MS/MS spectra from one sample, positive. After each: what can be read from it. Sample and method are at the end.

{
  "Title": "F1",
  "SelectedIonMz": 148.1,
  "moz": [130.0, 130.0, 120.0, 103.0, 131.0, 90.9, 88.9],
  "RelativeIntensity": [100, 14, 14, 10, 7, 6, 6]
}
Likely inorganic or metal-containing ion. This scan alone may not settle the call. Eluted at 3.4 min.

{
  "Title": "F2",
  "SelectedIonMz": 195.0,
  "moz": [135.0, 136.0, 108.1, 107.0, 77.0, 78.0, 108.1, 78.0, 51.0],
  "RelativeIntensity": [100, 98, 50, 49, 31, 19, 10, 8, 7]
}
Likely inorganic or metal-containing ion. This scan alone may not settle the call. Eluted at 3.4 min.

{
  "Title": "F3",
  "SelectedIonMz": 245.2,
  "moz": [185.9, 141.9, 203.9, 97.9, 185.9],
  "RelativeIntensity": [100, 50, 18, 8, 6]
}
Likely inorganic or metal-containing ion. This scan alone may not settle the call. Eluted at 3.4 min.

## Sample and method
Mass spectrometer: ABI Sciex 5600 TripleTOF
Run type: standard
Run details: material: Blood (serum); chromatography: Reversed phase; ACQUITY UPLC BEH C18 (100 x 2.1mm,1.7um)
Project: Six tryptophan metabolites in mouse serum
